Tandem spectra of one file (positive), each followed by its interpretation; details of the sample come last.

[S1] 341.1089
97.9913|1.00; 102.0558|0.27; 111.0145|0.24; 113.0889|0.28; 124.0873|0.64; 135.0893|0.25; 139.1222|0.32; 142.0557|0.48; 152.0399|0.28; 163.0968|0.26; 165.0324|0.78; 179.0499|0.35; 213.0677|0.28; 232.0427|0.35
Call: By mass alone: 163.0968 C7H15O4+, 124.0873 C6H10N3+. Eluted at 2.0 min.

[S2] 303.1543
113.0599|0.11 "C6H9O2+"; 114.0548|0.06 "C5H8NO2+"; 131.0819|0.52 "C5H11N2O2+"; 173.0925|1.00 "C7H13N2O3+"; 191.1028|0.29 "C7H15N2O4+"; 303.1551|0.07 "C13H23N2O6+ (precursor)"
Call: [M+H]+ of C13H22N2O6, probably CC(=O)NC(CCCN(O)C(=O)C=C(C)CCO)C(=O)O. Eluted at 2.0 min.
Possible structures for C13H22N2O6 [M+H]+ (probability): 0.72 CC(=O)NC(CCCN(O)C(=O)C=C(C)CCO)C(=O)O; 0.28 something else

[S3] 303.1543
86.0596|0.06 "C4H8NO+"; 95.0492|0.04 "C6H7O+"; 113.0599|0.18 "C6H9O2+"; 114.0549|0.24 "C5H8NO2+"; 131.0818|1.00 "C5H11N2O2+"; 173.0920|0.12 "C7H13N2O3+"
Call: Tentatively CC(=O)NC(CCCN(O)C(=O)C=C(C)CCO)C(=O)O (C13H22N2O6, [M+H]+). Eluted at 2.0 min.
Possible structures for C13H22N2O6 [M+H]+ (probability): 0.68 CC(=O)NC(CCCN(O)C(=O)C=C(C)CCO)C(=O)O; 0.32 something else

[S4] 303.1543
41.0380|0.15 "C3H5+"; 43.0175|0.14 "C2H3O+"; 57.0699|0.15 "C4H9+"; 67.0542|0.29 "C5H7+"; 68.0497|0.14 "C4H6N+"; 69.0340|0.11 "C4H5O+"; 70.0653|0.34 "C4H8N+"; 71.0496|0.11 "C4H7O+"; 86.0604|1.00 "C4H8NO+"; 95.0494|0.10 "C6H7O+"; 113.0601|0.07 "C6H9O2+"; 114.0548|0.55 "C5H8NO2+"; 116.0707|0.07 "C5H10NO2+"; 131.0818|0.14 "C5H11N2O2+"
Call: Tentatively CC(=O)NC(CCCN(O)C(=O)C=C(C)CCO)C(=O)O (C13H22N2O6, [M+H]+). Class: Carboxylic acids and derivatives. Eluted at 2.0 min.
Possible structures for C13H22N2O6 [M+H]+ (probability): 0.54 CC(=O)NC(CCCN(O)C(=O)C=C(C)CCO)C(=O)O; 0.46 something else

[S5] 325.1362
107.0568|0.02; 108.0416|0.02 "C4H7NNaO+"; 109.0503|0.05 "C3H9O4+"; 123.0653|0.03 "C4H11O4+"; 135.0415|0.09 "C6H8NaO2+"; 136.0378|0.15; 153.0526|0.19 "C6H10NaO3+"; 153.0639|0.11 "C5H10N2NaO2+"; 195.0751|0.06; 213.0841|0.14 "C7H14N2NaO4+"; 237.1199|0.11 "C10H18N2NaO3+ (loss of C3H4O3)"; 295.1272|0.08 "C12H20N2NaO5+ (loss of CH2O)"; 307.1275|0.03; 325.1369|1.00 "C13H22N2NaO6+ (precursor)"
Call: [M+Na]+ of C13H22N2O6, probably CC(=O)NC(CCCN(O)C(=O)C=C(C)CCO)C(=O)O. Eluted at 2.0 min.
Possible structures for C13H22N2O6 [M+Na]+ (probability): 0.73 CC(=O)NC(CCCN(O)C(=O)C=C(C)CCO)C(=O)O; 0.27 something else

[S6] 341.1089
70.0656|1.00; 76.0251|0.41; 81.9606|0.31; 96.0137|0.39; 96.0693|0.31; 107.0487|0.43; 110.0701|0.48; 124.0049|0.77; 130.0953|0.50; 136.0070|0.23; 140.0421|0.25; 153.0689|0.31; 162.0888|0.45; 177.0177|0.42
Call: By mass alone: 107.0487 C7H7O+, 70.0656 C4H8N+. Possible markers: 70.0656 (proline immonium). Eluted at 2.0 min.

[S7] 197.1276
41.0375|0.24; 42.0330|0.07 "C2H4N+"; 43.0557|0.05; 55.0187|0.24 "C3H3O+"; 55.0543|0.06 "C4H7+"; 56.0497|0.13 "C3H6N+"; 56.9644|0.06; 59.0486|0.09 "C3H7O+"; 69.0311|0.09; 80.0492|0.07 "C5H6N+"; 83.0600|1.00 "C4H7N2+"; 132.0815|0.05 "C9H10N+ (loss of CH7NO2)"
Call: The ion is C10H17N2O2+. This scan alone may not settle the call. Eluted at 2.0 min.

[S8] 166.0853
43.0529|0.05; 84.9601|0.14; 96.0446|0.12 "C5H6NO+ (loss of C4H6O)"; 107.0485|0.70 "C7H7O+ (loss of C2H5NO)"; 110.0731|0.07; 120.0815|0.09 "C8H10N+ (loss of CH2O2)"; 131.0478|0.07; 148.0395|0.07; 166.0869|1.00 "C9H12NO2+ (precursor)"
Call: Tentatively 3-amino-3-phenylpropionic acid, NC(CC(=O)O)c1ccccc1 (C9H11NO2, [M+H]+). Eluted at 2.0 min.
Possible structures for C9H11NO2 [M+H]+ (probability): 0.56 3-amino-3-phenylpropionic acid, NC(CC(=O)O)c1ccccc1; 0.44 something else

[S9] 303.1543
113.0596|0.06 "C6H9O2+"; 114.0539|0.07 "C5H8NO2+"; 131.0817|0.59 "C5H11N2O2+"; 173.0921|1.00 "C7H13N2O3+"; 191.1030|0.33 "C7H15N2O4+"; 303.1549|0.08 "C13H23N2O6+ (precursor)"
Call: [M+H]+ of C13H22N2O6, probably CC(=O)NC(CCCN(O)C(=O)C=C(C)CCO)C(=O)O. Eluted at 2.0 min.
Possible structures for C13H22N2O6 [M+H]+ (probability): 0.72 CC(=O)NC(CCCN(O)C(=O)C=C(C)CCO)C(=O)O; 0.28 something else

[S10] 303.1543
86.0597|0.12 "C4H8NO+"; 95.0485|0.08 "C6H7O+"; 113.0595|0.19 "C6H9O2+"; 114.0544|0.23 "C5H8NO2+"; 131.0813|1.00 "C5H11N2O2+"; 173.0920|0.13 "C7H13N2O3+"
Call: Tentatively CC(=O)NC(CCCN(O)C(=O)C=C(C)CCO)C(=O)O (C13H22N2O6, [M+H]+). Eluted at 2.0 min.
Possible structures for C13H22N2O6 [M+H]+ (probability): 0.68 CC(=O)NC(CCCN(O)C(=O)C=C(C)CCO)C(=O)O; 0.32 something else

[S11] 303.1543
41.0374|0.13; 43.0170|0.16 "C2H3O+"; 57.0692|0.16 "C4H9+"; 67.0537|0.44 "C5H7+"; 68.0493|0.18 "C4H6N+"; 69.0332|0.07 "C4H5O+"; 70.0650|0.54 "C4H8N+"; 71.0486|0.10 "C4H7O+"; 86.0603|1.00 "C4H8NO+"; 95.0497|0.07 "C6H7O+"; 113.0592|0.06 "C6H9O2+"; 114.0543|0.53 "C5H8NO2+"; 116.0699|0.09 "C5H10NO2+"; 131.0818|0.24 "C5H11N2O2+"
Call: Tentatively CC(=O)NC(CCCN(O)C(=O)C=C(C)CCO)C(=O)O (C13H22N2O6, [M+H]+). Eluted at 2.0 min.
Possible structures for C13H22N2O6 [M+H]+ (probability): 0.54 CC(=O)NC(CCCN(O)C(=O)C=C(C)CCO)C(=O)O; 0.46 something else

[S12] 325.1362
109.0493|0.09 "C3H9O4+"; 123.0652|0.09 "C4H11O4+"; 135.0424|0.07 "C6H8NaO2+"; 136.0360|0.11 "C5H7NNaO2+"; 139.0245|0.05 "C3H7O6+"; 152.0308|0.05 "C5H7NNaO3+"; 153.0517|0.17 "C6H10NaO3+"; 153.0639|0.11 "C5H10N2NaO2+"; 178.0461|0.04; 195.0746|0.12 "C7H12N2NaO3+"; 213.0849|0.10 "C7H14N2NaO4+"; 237.1199|0.13 "C10H18N2NaO3+ (loss of C3H4O3)"; 295.1267|0.04 "C12H20N2NaO5+ (loss of CH2O)"; 325.1368|1.00 "C13H22N2NaO6+ (precursor)"
Call: [M+Na]+ of C13H22N2O6, probably CC(=O)NC(CCCN(O)C(=O)C=C(C)CCO)C(=O)O. Eluted at 2.0 min.
Possible structures for C13H22N2O6 [M+Na]+ (probability): 0.73 CC(=O)NC(CCCN(O)C(=O)C=C(C)CCO)C(=O)O; 0.27 something else

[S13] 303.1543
113.0596|0.13 "C6H9O2+"; 114.0541|0.10 "C5H8NO2+"; 131.0816|0.64 "C5H11N2O2+"; 173.0921|1.00 "C7H13N2O3+"; 191.1027|0.26 "C7H15N2O4+"; 303.1552|0.12 "C13H23N2O6+ (precursor)"
Call: [M+H]+ of C13H22N2O6, probably CC(=O)NC(CCCN(O)C(=O)C=C(C)CCO)C(=O)O. Eluted at 2.1 min.
Possible structures for C13H22N2O6 [M+H]+ (probability): 0.72 CC(=O)NC(CCCN(O)C(=O)C=C(C)CCO)C(=O)O; 0.28 something else

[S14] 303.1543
57.0703|0.05 "C4H9+"; 86.0608|0.09 "C4H8NO+"; 113.0595|0.14 "C6H9O2+"; 114.0546|0.28 "C5H8NO2+"; 131.0814|1.00 "C5H11N2O2+"; 173.0925|0.09 "C7H13N2O3+"
Call: Tentatively CC(=O)NC(CCCN(O)C(=O)C=C(C)CCO)C(=O)O (C13H22N2O6, [M+H]+). Eluted at 2.1 min.
Possible structures for C13H22N2O6 [M+H]+ (probability): 0.68 CC(=O)NC(CCCN(O)C(=O)C=C(C)CCO)C(=O)O; 0.32 something else

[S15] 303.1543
41.0379|0.23 "C3H5+"; 43.0176|0.27 "C2H3O+"; 57.0699|0.19 "C4H9+"; 67.0535|0.38 "C5H7+"; 68.0489|0.15 "C4H6N+"; 69.0335|0.14 "C4H5O+"; 70.0650|0.49 "C4H8N+"; 71.0491|0.17 "C4H7O+"; 86.0594|1.00 "C4H8NO+"; 95.0481|0.12 "C6H7O+"; 113.0595|0.07 "C6H9O2+"; 114.0546|0.49 "C5H8NO2+"; 116.0718|0.08; 131.0813|0.14 "C5H11N2O2+"
Call: Tentatively CC(=O)NC(CCCN(O)C(=O)C=C(C)CCO)C(=O)O (C13H22N2O6, [M+H]+). Class: Carboxylic acids and derivatives. Eluted at 2.1 min.
Possible structures for C13H22N2O6 [M+H]+ (probability): 0.54 CC(=O)NC(CCCN(O)C(=O)C=C(C)CCO)C(=O)O; 0.46 something else

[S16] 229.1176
41.0382|0.43 "C3H5+"; 43.0178|0.12 "C2H3O+"; 43.0540|0.09 "C3H7+"; 45.0448|0.21; 56.0492|0.06 "C3H6N+"; 57.0447|0.18 "C2H5N2+"; 58.0286|0.15 "C2H4NO+"; 69.0683|0.12; 70.0274|0.19; 71.0587|0.15; 85.0384|1.00; 86.0962|0.50 "C5H12N+"; 96.0772|0.10; 113.0340|0.20 "C4H5N2O2+"
Call: Likely formula C10H16N2O4 ([M+H]+, ion C10H17N2O4+). Class: Carboxylic acids and derivatives. Eluted at 2.1 min.
Possible structures for C10H16N2O4 [M+H]+ (probability): 0.14 CC(C)CC1NC(=O)C(CC(=O)O)NC1=O; 0.86 something else

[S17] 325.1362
52.9999|0.06 "CH2NaO+"; 85.0671|0.06; 107.0588|0.10 "C4H8N2Na+"; 109.0514|0.08 "C6H7NO+•"; 114.0539|0.06; 135.0412|0.06 "C6H8NaO2+"; 136.0368|0.19 "C5H7NNaO2+"; 153.0523|0.12 "C6H10NaO3+"; 195.0722|0.09; 213.0844|0.18 "C7H14N2NaO4+"; 237.1210|0.07 "C10H18N2NaO3+ (loss of C3H4O3)"; 295.1278|0.06; 307.1292|0.06; 325.1378|1.00 "C13H22N2NaO6+ (precursor)"
Call: [M+Na]+ of C13H22N2O6, probably CC(=O)NC(CCCN(O)C(=O)C=C(C)CCO)C(=O)O. Eluted at 2.1 min.
Possible structures for C13H22N2O6 [M+Na]+ (probability): 0.71 CC(=O)NC(CCCN(O)C(=O)C=C(C)CCO)C(=O)O; 0.29 something else

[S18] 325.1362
44.0498|0.31 "C2H6N+"; 58.0648|1.00 "C3H8N+"; 69.0683|0.10; 84.0435|0.30 "C4H6NO+"; 86.0611|0.48; 87.0546|0.30 "C3H7N2O+"; 96.0447|0.20 "C5H6NO+"; 109.0490|0.29 "C3H9O4+"; 110.0716|0.35; 135.0893|0.12 "C6H12N2Na+"; 142.0608|0.14; 160.1660|0.06
Call: [M+Na]+ of C13H22N2O6, probably CC(=O)NC(CCCN(O)C(=O)C=C(C)CCO)C(=O)O. This scan alone may not settle the call. Eluted at 2.1 min.
Possible structures for C13H22N2O6 [M+Na]+ (probability): 0.71 CC(=O)NC(CCCN(O)C(=O)C=C(C)CCO)C(=O)O; 0.29 something else

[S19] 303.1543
57.0707|0.04 "C4H9+"; 67.0531|0.05; 71.0498|0.04 "C4H7O+"; 86.0596|0.15 "C4H8NO+"; 113.0598|0.21 "C6H9O2+"; 114.0546|0.29 "C5H8NO2+"; 131.0815|1.00 "C5H11N2O2+"; 173.0920|0.08 "C7H13N2O3+"
Call: Tentatively CC(=O)NC(CCCN(O)C(=O)C=C(C)CCO)C(=O)O (C13H22N2O6, [M+H]+). Eluted at 2.1 min.
Possible structures for C13H22N2O6 [M+H]+ (probability): 0.67 CC(=O)NC(CCCN(O)C(=O)C=C(C)CCO)C(=O)O; 0.33 something else

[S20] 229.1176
70.0631|0.08; 72.0820|0.06; 85.0380|0.06; 108.0445|0.04 "C6H6NO+"; 113.0336|0.13 "C4H5N2O2+"; 113.1073|0.11 "C6H13N2+"; 115.0510|0.05 "C4H7N2O2+"; 116.0706|0.04 "C5H10NO2+"; 141.1010|0.43; 155.1172|0.05 "C8H15N2O+ (loss of C2H2O3)"; 155.1496|0.04; 169.0966|0.05 "C8H13N2O2+ (loss of C2H4O2)"; 211.1073|1.00 "C10H15N2O3+ (loss of H2O)"
Call: Likely formula C10H16N2O4 ([M+H]+, ion C10H17N2O4+). Class: Carboxylic acids and derivatives. This scan alone may not settle the call. Eluted at 2.1 min.
Possible structures for C10H16N2O4 [M+H]+ (probability): 0.39 CC(C)CC1NC(=O)C(CC(=O)O)NC1=O; 0.03 2-(5-butan-2-yl-3,6-dioxopiperazin-2-yl)acetic acid, CCC(C)C1NC(=O)C(CC(=O)O)NC1=O (in silico); 0.58 something else

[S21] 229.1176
44.0487|0.32 "C2H6N+"; 69.0683|0.40; 70.0281|0.26 "C3H4NO+"; 70.0649|0.31 "C4H8N+"; 73.0417|0.18; 77.0383|0.23 "C6H5+"; 85.0388|1.00 "C3H5N2O+"; 85.9446|0.25; 86.0960|0.31 "C5H12N+"; 96.0801|0.21 "C6H10N+"; 98.0249|0.24; 103.0537|0.28 "C8H7+"; 109.0241|0.27; 141.0999|0.24
Call: Likely formula C10H16N2O4 ([M+H]+, ion C10H17N2O4+). This scan alone may not settle the call. Eluted at 2.1 min.
Possible structures for C10H16N2O4 [M+H]+ (probability): 0.13 CC(C)CC1NC(=O)C(CC(=O)O)NC1=O; 0.87 something else

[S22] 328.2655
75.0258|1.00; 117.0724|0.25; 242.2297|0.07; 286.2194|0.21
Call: Losses from the precursor: C3H6 to 286.2194. Ranked ion formulas (unconfirmed): C19H38NOS+ (score 0.37, explains 53%). Eluted at 2.1 min.

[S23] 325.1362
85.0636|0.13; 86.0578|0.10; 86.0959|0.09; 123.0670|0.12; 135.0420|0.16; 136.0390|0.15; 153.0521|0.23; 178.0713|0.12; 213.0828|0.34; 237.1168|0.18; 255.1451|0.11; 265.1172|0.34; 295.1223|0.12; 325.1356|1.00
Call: Best ion formula, uncertain: C13H22N2NaO6+. This scan alone may not settle the call. Eluted at 2.1 min.

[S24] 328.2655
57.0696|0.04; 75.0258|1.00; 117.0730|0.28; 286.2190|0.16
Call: Losses from the precursor: C3H6 to 286.2190. Ranked ion formulas (unconfirmed): C19H38NOS+ (score 0.37, explains 60%). Eluted at 2.1 min.

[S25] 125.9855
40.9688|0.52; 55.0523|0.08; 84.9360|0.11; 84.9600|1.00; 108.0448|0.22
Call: Reads as inorganic or metal-containing ion. This scan alone may not settle the call. Eluted at 2.2 min.

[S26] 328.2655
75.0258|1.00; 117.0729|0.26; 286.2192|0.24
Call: Losses from the precursor: C3H6 to 286.2192. Ranked ion formulas (unconfirmed): C19H38NOS+ (score 0.36, explains 59%). Eluted at 2.2 min.

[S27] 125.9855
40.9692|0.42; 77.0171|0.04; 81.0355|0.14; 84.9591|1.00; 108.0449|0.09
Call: Reads as inorganic or metal-containing ion. This scan alone may not settle the call. Eluted at 2.2 min.

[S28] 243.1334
44.0488|0.05 "C2H6N+"; 68.0496|0.04 "C4H6N+"; 69.0686|0.26; 72.9355|0.08; 84.0437|0.47 "C4H6NO+"; 86.0965|1.00 "C5H12N+"; 111.0072|0.06 "C5H3O3+"; 129.0653|0.43 "C5H9N2O2+"; 197.1275|0.26 "C10H17N2O2+ (loss of CH2O2)"; 225.0672|0.04
Call: Likely formula C11H18N2O4 ([M+H]+, ion C11H19N2O4+). Class: Carboxylic acids and derivatives. Eluted at 2.2 min.
Possible structures for C11H18N2O4 [M+H]+ (probability): 0.07 3-(5-butan-2-yl-3,6-dioxopiperazin-2-yl)propanoic acid, CCC(C)C1NC(=O)C(CCC(=O)O)NC1=O; 0.06 PyroglutamylIsoleucine, CCC(C)C(NC(=O)C1CCC(=O)N1)C(=O)O; 0.05 Pyroglutamylleucine, CC(C)CC(NC(=O)C1CCC(=O)N1)C(=O)O; 0.82 something else

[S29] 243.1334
41.0376|0.21 "C3H5+"; 43.0178|0.09 "C2H3O+"; 56.0496|0.33 "C3H6N+"; 56.0855|0.05; 57.0682|0.05; 67.0553|0.09; 69.0690|0.27 "C5H9+"; 84.0441|1.00 "C4H6NO+"; 85.0381|0.18; 86.0963|0.35 "C5H12N+"; 94.9792|0.15; 105.0705|0.19 "C8H9+"; 124.1103|0.17; 199.0800|0.09
Call: Likely formula C11H18N2O4 ([M+H]+, ion C11H19N2O4+). This scan alone may not settle the call. Eluted at 2.2 min.
Possible structures for C11H18N2O4 [M+H]+ (probability): 0.07 3-(5-butan-2-yl-3,6-dioxopiperazin-2-yl)propanoic acid, CCC(C)C1NC(=O)C(CCC(=O)O)NC1=O; 0.05 PyroglutamylIsoleucine, CCC(C)C(NC(=O)C1CCC(=O)N1)C(=O)O; 0.05 Pyroglutamylleucine, CC(C)CC(NC(=O)C1CCC(=O)N1)C(=O)O; 0.83 something else

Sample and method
Organism: Penicillium atrosanguineum
Acquired on: 6545 Q-TOF LC/MS
Preparation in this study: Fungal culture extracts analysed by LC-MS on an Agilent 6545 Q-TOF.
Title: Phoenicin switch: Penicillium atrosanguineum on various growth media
